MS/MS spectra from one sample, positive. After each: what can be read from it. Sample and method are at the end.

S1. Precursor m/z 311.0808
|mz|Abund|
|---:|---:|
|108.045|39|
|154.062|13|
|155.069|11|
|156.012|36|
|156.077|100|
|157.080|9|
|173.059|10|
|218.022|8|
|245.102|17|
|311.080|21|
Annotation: [M+H]+ of C12H14N4O4S, probably Sulfadimethoxine, COc1cc(NS(=O)(=O)c2ccc(N)cc2)nc(OC)n1. Class: Benzene and substituted derivatives. Estimated probability 0.78. Retention time: 4.4 min.
Chance of each structure for C12H14N4O4S [M+H]+: Sulfadimethoxine, COc1cc(NS(=O)(=O)c2ccc(N)cc2)nc(OC)n1 (0.78) | sulphamoprine, COc1cc(OC)nc(NS(=O)(=O)c2ccc(N)cc2)n1 (0.09) | Sulfadoxine, COc1ncnc(NS(=O)(=O)c2ccc(N)cc2)c1OC (0.05) | other (0.08)
Assigned peaks: 311.080: C12H15N4O4S+ (precursor) | 245.102: C12H13N4O2+ (H2O2S lost) | 156.077: C6H10N3O2+ from *Nc1cc(OC)nc(OC)n1 | 156.012: C6H6NO2S+ from *S(=O)(=O)c1ccc(N)cc1 | 155.069: C8H11O3+ (C4H4N4OS lost) | 108.045: C6H6NO+

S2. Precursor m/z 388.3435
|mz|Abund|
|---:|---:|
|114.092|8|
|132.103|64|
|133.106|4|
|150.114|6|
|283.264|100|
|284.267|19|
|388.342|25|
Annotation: [M+H]+ of C22H45NO4; probably 2-[bis(2-hydroxyethyl)amino]ethyl hexadecanoate, CCCCCCCCCCCCCCCC(=O)OCCN(CCO)CCO or a near isomer. Class: Fatty Acyls. Estimated probability 0.71. Retention time: 7.9 min.
Chance of each structure for C22H45NO4 [M+H]+: 2-[bis(2-hydroxyethyl)amino]ethyl hexadecanoate, CCCCCCCCCCCCCCCC(=O)OCCN(CCO)CCO (0.71) | other (0.29)
Assigned peaks: 388.342: C22H46NO4+ (precursor) | 283.264: C18H35O2+ (C4H11NO2 lost) | 150.114: C6H16NO3+ | 132.103: C6H14NO2+ | 114.092: C6H12NO+

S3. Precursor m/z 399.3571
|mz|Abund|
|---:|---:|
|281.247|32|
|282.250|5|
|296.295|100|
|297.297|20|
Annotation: [M+H]+ of C23H46N2O3; probably pendecamaine, CCCCCCCCCCCCCCCC(=O)NCCC[N+](C)(C)CC(=O)[O-] or a near isomer. Class: Carboxylic acids and derivatives. Estimated probability 0.79. Retention time: 7.6 min.
Chance of each structure for C23H46N2O3 [M+H]+: pendecamaine, CCCCCCCCCCCCCCCC(=O)NCCC[N+](C)(C)CC(=O)[O-] (0.79) | other (0.21)
Assigned peaks: 296.295: C19H38NO+ (C4H9NO2 lost) | 281.247: C18H33O2+ (C5H14N2O lost)

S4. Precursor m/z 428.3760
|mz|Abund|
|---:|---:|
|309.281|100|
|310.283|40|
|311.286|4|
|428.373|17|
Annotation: [M]+ of C25H50NO4; a weak lead is CCCCCCCCC=CCCCCCCCC(=O)OCC[N+](C)(CCO)CCO or something close to it. Estimated probability 0.59. Retention time: 8.2 min.
Chance of each structure for C25H50NO4 [M]+: CCCCCCCCC=CCCCCCCCC(=O)OCC[N+](C)(CCO)CCO (0.59) | other (0.41)
Assigned peaks: 428.373: C25H50NO4+ (precursor) | 309.281: C20H37O2+ (C5H13NO2 lost)

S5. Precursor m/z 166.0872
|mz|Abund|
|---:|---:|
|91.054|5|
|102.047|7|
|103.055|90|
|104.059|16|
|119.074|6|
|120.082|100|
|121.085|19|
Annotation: [M+H]+ of C9H11NO2; a weak lead is Phenylalanine, NC(Cc1ccccc1)C(=O)O or something close to it. Estimated probability 0.53. Retention time: 0.5 min.
Chance of each structure for C9H11NO2 [M+H]+: Phenylalanine, NC(Cc1ccccc1)C(=O)O (0.35) | other (0.65)
Assigned peaks: 120.082: C8H10N+ (CH2O2 lost) | 103.055: C8H7+ (CH5NO2 lost) | 91.054: C7H7+ (C2H5NO2 lost)

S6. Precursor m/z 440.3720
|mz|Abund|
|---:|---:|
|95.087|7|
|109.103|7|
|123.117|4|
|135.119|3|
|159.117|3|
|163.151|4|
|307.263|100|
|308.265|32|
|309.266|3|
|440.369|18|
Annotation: Ion formula probably C26H50NO4+. Estimated probability 0.57. Retention time: 8.1 min.
Chance of each structure for C26H50NO4 [M]+: CCCCCC=CCC=CCCCCCCCC(=O)OCC[N+](C)(C)CCOCCO (in silico) (0.17) | other (0.83)
Assigned peaks: 440.369: C26H50NO4+ (precursor) | 307.263: C20H35O2+ (C6H15NO2 lost) | 95.087: C7H11+

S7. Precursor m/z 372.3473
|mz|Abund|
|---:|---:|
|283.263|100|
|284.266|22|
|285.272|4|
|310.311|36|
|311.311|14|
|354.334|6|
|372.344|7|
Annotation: C22H46NO3+; most likely C22H45NO3 as [M+H]+. No structure assigned. Estimated probability 0.82. Retention time: 8.1 min.
Chance of each structure for C22H46NO3 [M]+: 2-hexadecanoyloxyethyl-(2-hydroxyethyl)-dimethylazanium, CCCCCCCCCCCCCCCC(=O)OCC[N+](C)(C)CCO (0.11) | other (0.89)
Assigned peaks: 372.344: C22H46NO3+ (precursor) | 354.334: C22H44NO2+ (H2O lost) | 310.311: C20H40NO+ (C2H6O2 lost) | 283.263: C18H35O2+ (C4H11NO lost)

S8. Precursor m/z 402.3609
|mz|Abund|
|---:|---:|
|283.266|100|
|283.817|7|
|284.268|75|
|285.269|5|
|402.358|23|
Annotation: [M]+ of C23H48NO4; a weak lead is 2-hexadecanoyloxyethyl-bis(2-hydroxyethyl)-methylazanium, CCCCCCCCCCCCCCCC(=O)OCC[N+](C)(CCO)CCO or something close to it. Estimated probability 0.69. Retention time: 8.0 min.
Chance of each structure: 2-hexadecanoyloxyethyl-bis(2-hydroxyethyl)-methylazanium, CCCCCCCCCCCCCCCC(=O)OCC[N+](C)(CCO)CCO as [M]+ (0.69) | 2-[2-[2-(methylamino)ethoxy]ethoxy]ethyl hexadecanoate, CCCCCCCCCCCCCCCC(=O)OCCOCCOCCNC as [M+H]+ (0.05) | other (0.26)
Assigned peaks: 402.358: C23H48NO4+ (precursor) | 283.266: C18H35O2+ (C5H13NO2 lost)

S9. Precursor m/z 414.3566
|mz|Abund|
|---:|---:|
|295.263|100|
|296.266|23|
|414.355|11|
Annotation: Ion formula probably C24H48NO4+. Estimated probability 0.78. Retention time: 7.8 min.
Chance of each structure for C24H48NO4 [M]+: 2-(3-acetyloxyheptadecanoyloxy)ethyl-trimethylazanium, CCCCCCCCCCCCCCC(CC(=O)OCC[N+](C)(C)C)OC(C)=O (0.12) | other (0.88)
Assigned peaks: 414.355: C24H48NO4+ (precursor) | 295.263: C19H35O2+ (C5H13NO2 lost)

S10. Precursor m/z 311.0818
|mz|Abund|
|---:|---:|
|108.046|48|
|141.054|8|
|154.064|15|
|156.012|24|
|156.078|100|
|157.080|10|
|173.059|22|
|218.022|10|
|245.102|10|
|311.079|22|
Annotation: [M+H]+ of C12H14N4O4S, probably Sulfadimethoxine, COc1cc(NS(=O)(=O)c2ccc(N)cc2)nc(OC)n1. Class: Benzene and substituted derivatives. Estimated probability 0.78. Retention time: 4.5 min.
Chance of each structure for C12H14N4O4S [M+H]+: Sulfadimethoxine, COc1cc(NS(=O)(=O)c2ccc(N)cc2)nc(OC)n1 (0.78) | sulphamoprine, COc1cc(OC)nc(NS(=O)(=O)c2ccc(N)cc2)n1 (0.09) | Sulfadoxine, COc1ncnc(NS(=O)(=O)c2ccc(N)cc2)c1OC (0.05) | other (0.08)
Assigned peaks: 311.079: C12H15N4O4S+ (precursor) | 245.102: C12H13N4O2+ (H2O2S lost) | 156.012: C6H6NO2S+ from *S(=O)(=O)c1ccc(N)cc1 | 141.054: C7H9O3+ (C5H6N4OS lost) | 108.046: C6H6NO+

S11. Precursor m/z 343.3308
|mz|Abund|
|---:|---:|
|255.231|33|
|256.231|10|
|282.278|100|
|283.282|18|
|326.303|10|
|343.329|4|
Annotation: C20H43N2O2+; most likely C20H42N2O2 as [M+H]+. No structure assigned. Estimated probability 0.98. Retention time: 7.5 min.
Chance of each structure for C20H42N2O2 [M+H]+: N-[2-(2-hydroxyethylamino)ethyl]hexadecanamide, CCCCCCCCCCCCCCCC(=O)NCCNCCO (0.30) | CCCCCCCCCCCCCCCC(=O)N(CCN)CCO (in silico) (0.09) | other (0.61)
Assigned peaks: 343.329: C20H43N2O2+ (precursor) | 326.303: C20H40NO2+ (NH3 lost) | 282.278: C18H36NO+ (C2H7NO lost) | 255.231: C16H31O2+ (C4H12N2 lost)

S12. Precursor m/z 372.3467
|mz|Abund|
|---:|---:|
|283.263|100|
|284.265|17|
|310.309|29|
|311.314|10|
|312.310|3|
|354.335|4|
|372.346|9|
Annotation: C22H46NO3+; most likely C22H45NO3 as [M+H]+. No structure assigned. Estimated probability 0.82. Retention time: 8.2 min.
Chance of each structure for C22H46NO3 [M]+: 2-hexadecanoyloxyethyl-(2-hydroxyethyl)-dimethylazanium, CCCCCCCCCCCCCCCC(=O)OCC[N+](C)(C)CCO (0.11) | other (0.89)
Assigned peaks: 372.346: C22H46NO3+ (precursor) | 354.335: C22H44NO2+ (H2O lost) | 310.309: C20H40NO+ (C2H6O2 lost) | 283.263: C18H35O2+ (C4H11NO lost)

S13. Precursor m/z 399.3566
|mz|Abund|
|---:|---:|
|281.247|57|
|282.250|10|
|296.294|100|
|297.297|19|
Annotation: [M+H]+ of C23H46N2O3; probably pendecamaine, CCCCCCCCCCCCCCCC(=O)NCCC[N+](C)(C)CC(=O)[O-] or a near isomer. Class: Carboxylic acids and derivatives. Estimated probability 0.77. Retention time: 7.6 min.
Chance of each structure for C23H46N2O3 [M+H]+: pendecamaine, CCCCCCCCCCCCCCCC(=O)NCCC[N+](C)(C)CC(=O)[O-] (0.77) | other (0.23)
Assigned peaks: 296.294: C19H38NO+ (C4H9NO2 lost) | 281.247: C18H33O2+ (C5H14N2O lost)

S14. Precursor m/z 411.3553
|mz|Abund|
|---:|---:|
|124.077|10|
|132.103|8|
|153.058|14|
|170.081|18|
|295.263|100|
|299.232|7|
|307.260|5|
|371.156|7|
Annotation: Formula candidates: C24H47N2O3+ (92% of fragment height). If right, neutral C24H46N2O3, [M+H]+. If C24H47N2O3+: main product ions: 307.260 C20H35O2+, 299.232 C16H31N2O3+, 295.263 C19H35O2+, 170.081 C8H12NO3+, 132.103 C6H14NO2+, 124.077 C7H10NO+. Retention time: 7.8 min.

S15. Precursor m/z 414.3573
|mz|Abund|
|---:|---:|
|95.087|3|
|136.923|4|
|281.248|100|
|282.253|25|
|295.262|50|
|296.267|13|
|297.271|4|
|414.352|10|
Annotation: Ion formula probably C24H48NO4+. Estimated probability 0.66. Retention time: 7.9 min.
Chance of each structure for C24H48NO4 [M]+: 2-(3-acetyloxyheptadecanoyloxy)ethyl-trimethylazanium, CCCCCCCCCCCCCCC(CC(=O)OCC[N+](C)(C)C)OC(C)=O (0.13) | CCCCCCCCCCCCCC(CC(=O)OCC[N+](C)(C)C)OC(=O)CC (0.05) | other (0.82)
Assigned peaks: 295.262: C19H35O2+ (C5H13NO2 lost) | 281.248: C18H33O2+ (C6H15NO2 lost)

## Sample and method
Species named by the depositors: Homo sapiens
Mass spectrometer: maXis
This injection: health: asthma; material: child mattress dust
Title: Mattress Dust
Keywords: asthma
Repository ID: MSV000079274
